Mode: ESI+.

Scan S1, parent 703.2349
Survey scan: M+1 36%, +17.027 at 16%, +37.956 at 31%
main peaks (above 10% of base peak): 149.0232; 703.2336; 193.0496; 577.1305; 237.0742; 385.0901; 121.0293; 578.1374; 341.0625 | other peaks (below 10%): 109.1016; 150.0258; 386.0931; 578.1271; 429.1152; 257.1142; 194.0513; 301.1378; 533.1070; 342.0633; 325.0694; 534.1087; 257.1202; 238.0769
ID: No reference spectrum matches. No confident formula. Fragments with one fitting formula: 109.1016 C8H13+. Elutes at 17.8 min. Energy setting: 15.

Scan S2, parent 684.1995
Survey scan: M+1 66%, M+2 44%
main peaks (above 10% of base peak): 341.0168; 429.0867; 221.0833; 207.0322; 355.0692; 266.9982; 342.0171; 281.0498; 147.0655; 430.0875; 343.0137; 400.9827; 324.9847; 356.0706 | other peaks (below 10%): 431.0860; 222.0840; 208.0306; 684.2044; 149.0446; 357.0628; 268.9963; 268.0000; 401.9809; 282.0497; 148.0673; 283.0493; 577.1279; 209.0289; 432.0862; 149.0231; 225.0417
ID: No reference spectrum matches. No confident formula. Fragments with one fitting formula: 149.0446 C5H9O5+, 147.0655 C6H11O4+. Elutes at 17.9 min. Energy setting: 15.

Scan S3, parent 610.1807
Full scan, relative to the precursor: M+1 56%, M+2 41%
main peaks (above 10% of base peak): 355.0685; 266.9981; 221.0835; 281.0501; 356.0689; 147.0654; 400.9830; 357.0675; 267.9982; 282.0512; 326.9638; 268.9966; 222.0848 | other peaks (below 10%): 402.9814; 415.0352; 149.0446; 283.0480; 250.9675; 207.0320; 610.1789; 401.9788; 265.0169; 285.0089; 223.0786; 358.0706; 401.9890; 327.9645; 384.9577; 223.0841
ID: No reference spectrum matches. No confident formula. Fragments with one fitting formula: 149.0446 C5H9O5+, 147.0654 C6H11O4+. Elutes at 18.1 min. Energy setting: 15.

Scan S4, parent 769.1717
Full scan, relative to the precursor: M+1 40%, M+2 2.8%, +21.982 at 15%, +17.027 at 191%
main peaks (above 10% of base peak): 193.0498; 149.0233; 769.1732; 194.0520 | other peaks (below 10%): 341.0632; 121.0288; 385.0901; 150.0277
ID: Tentatively O=C1OCCOC(=O)c2ccc(cc2)C(=O)OCCOC(=O)c2ccc(cc2)C(=O)OCCOC(=O)c2ccc(cc2)C(=O)OCCOC(=O)c2ccc1cc2 (C40H32O16, [M+H]+). Elutes at 17.6 min. Energy setting: 15.
Possible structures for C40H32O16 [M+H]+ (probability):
  54% O=C1OCCOC(=O)c2ccc(cc2)C(=O)OCCOC(=O)c2ccc(cc2)C(=O)OCCOC(=O)c2ccc(cc2)C(=O)OCCOC(=O)c2ccc1cc2
  46% other
Annotated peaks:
  769.1732: precursor
  121.0288: C7H5O2+

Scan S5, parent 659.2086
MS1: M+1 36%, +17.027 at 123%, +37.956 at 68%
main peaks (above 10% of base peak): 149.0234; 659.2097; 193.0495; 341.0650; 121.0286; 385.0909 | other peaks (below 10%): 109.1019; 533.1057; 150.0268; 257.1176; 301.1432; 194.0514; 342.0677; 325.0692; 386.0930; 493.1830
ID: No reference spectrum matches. No confident formula. Elutes at 17.7 min. Energy setting: 15.

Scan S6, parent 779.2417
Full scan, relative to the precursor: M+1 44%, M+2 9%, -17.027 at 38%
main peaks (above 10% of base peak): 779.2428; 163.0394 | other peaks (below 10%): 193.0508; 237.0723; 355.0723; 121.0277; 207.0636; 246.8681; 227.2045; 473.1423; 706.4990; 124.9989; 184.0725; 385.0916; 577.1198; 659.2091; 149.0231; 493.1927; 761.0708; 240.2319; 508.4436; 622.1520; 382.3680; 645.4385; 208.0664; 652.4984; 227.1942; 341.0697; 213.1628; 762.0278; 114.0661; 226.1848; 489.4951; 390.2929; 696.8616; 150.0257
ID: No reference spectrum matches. No confident formula. Fragments with one fitting formula: 114.0661 C4H8N3O+. Elutes at 17.9 min. Energy setting: 15.

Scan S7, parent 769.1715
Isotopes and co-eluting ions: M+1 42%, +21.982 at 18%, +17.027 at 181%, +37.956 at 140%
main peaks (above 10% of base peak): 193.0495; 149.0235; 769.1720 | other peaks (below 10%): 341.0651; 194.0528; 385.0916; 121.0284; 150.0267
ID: Tentatively O=C1OCCOC(=O)c2ccc(cc2)C(=O)OCCOC(=O)c2ccc(cc2)C(=O)OCCOC(=O)c2ccc(cc2)C(=O)OCCOC(=O)c2ccc1cc2 (C40H32O16, [M+H]+). Elutes at 17.9 min. Energy setting: 15.
Possible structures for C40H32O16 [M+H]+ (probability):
  54% O=C1OCCOC(=O)c2ccc(cc2)C(=O)OCCOC(=O)c2ccc(cc2)C(=O)OCCOC(=O)c2ccc(cc2)C(=O)OCCOC(=O)c2ccc1cc2
  46% other
Annotated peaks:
  769.1720: precursor
  385.0916: C20H17O8+
  341.0651: C18H13O7+
  121.0284: C7H5O2+

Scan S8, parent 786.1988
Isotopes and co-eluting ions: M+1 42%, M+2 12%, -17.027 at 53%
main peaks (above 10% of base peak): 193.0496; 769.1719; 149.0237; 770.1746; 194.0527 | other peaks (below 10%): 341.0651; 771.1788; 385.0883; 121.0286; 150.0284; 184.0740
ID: Tentative composition C40H36NO16+. Elutes at 17.8 min. Energy setting: 15.
Annotated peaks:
  341.0651: C18H13O7+
  121.0286: C7H5O2+

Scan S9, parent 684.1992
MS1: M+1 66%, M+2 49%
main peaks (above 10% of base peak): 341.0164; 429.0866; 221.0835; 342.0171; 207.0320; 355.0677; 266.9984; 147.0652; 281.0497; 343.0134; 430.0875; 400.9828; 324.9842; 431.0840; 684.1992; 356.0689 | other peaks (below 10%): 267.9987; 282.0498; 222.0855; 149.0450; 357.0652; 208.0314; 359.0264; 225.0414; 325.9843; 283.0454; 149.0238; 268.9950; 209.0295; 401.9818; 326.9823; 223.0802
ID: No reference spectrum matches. No confident formula. Fragments with one fitting formula: 149.0450 C5H9O5+, 147.0652 C6H11O4+. Elutes at 17.3 min. Energy setting: 15.

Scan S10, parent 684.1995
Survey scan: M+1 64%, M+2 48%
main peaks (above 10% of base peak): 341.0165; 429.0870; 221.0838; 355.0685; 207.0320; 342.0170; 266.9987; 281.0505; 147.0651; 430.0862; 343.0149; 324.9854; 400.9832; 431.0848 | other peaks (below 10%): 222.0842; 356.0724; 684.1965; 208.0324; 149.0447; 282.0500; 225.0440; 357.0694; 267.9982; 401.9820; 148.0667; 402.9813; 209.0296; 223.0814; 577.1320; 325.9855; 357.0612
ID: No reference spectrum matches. No confident formula. Fragments with one fitting formula: 149.0447 C5H9O5+, 147.0651 C6H11O4+. Elutes at 17.6 min. Energy setting: 15.

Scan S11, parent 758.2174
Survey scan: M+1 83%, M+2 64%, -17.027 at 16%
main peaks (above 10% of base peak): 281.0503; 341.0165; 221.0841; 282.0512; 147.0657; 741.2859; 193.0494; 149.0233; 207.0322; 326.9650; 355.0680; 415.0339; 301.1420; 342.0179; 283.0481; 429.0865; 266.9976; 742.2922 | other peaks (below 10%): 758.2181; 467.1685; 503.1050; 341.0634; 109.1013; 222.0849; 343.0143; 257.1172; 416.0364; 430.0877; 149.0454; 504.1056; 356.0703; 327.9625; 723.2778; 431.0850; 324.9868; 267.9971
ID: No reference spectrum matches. No confident formula. Fragments with one fitting formula: 147.0657 C6H11O4+, 109.1013 C8H13+. Elutes at 17.6 min. Energy setting: 15.

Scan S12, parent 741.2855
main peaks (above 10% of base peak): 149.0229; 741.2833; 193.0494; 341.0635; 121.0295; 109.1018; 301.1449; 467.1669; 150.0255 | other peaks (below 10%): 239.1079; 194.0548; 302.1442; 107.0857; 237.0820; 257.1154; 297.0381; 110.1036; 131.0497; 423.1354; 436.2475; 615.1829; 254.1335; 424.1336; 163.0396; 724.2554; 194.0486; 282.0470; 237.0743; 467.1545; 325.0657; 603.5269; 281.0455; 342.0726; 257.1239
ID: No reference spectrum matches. No confident formula. Fragments with one fitting formula: 109.1018 C8H13+, 107.0857 C8H11+. The spectrum may be mixed. Elutes at 18.0 min. Energy setting: 15.

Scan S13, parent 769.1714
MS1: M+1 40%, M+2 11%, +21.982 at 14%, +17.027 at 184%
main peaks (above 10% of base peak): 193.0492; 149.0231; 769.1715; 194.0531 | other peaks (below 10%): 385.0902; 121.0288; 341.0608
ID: Tentatively O=C1OCCOC(=O)c2ccc(cc2)C(=O)OCCOC(=O)c2ccc(cc2)C(=O)OCCOC(=O)c2ccc(cc2)C(=O)OCCOC(=O)c2ccc1cc2 (C40H32O16, [M+H]+). Elutes at 17.3 min. Energy setting: 15.
Possible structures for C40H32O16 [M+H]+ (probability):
  54% O=C1OCCOC(=O)c2ccc(cc2)C(=O)OCCOC(=O)c2ccc(cc2)C(=O)OCCOC(=O)c2ccc(cc2)C(=O)OCCOC(=O)c2ccc1cc2
  46% other
Annotated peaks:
  769.1715: precursor
  121.0288: C7H5O2+

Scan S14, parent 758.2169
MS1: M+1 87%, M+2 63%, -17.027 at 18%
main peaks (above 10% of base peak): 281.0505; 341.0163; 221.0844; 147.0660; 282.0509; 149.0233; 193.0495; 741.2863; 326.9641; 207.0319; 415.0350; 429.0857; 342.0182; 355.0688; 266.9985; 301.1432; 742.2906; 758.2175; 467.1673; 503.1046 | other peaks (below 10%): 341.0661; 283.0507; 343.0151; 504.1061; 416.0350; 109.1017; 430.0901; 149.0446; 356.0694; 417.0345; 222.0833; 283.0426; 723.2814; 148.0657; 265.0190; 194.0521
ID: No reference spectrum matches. No confident formula. Fragments with one fitting formula: 149.0446 C5H9O5+, 109.1017 C8H13+. Elutes at 17.8 min. Energy setting: 15.

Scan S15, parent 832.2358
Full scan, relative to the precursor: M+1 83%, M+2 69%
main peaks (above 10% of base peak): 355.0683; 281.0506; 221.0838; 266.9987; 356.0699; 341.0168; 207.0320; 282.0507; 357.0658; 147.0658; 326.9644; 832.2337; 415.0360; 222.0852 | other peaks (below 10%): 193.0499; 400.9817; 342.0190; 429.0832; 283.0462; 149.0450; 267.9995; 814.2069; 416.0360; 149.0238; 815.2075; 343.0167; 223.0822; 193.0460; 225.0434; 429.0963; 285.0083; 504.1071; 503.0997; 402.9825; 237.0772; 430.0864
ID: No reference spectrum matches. No confident formula. Fragments with one fitting formula: 149.0450 C5H9O5+, 147.0658 C6H11O4+. Elutes at 17.5 min. Energy setting: 15.

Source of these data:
MS platform: Waters SYNAPT G2-S
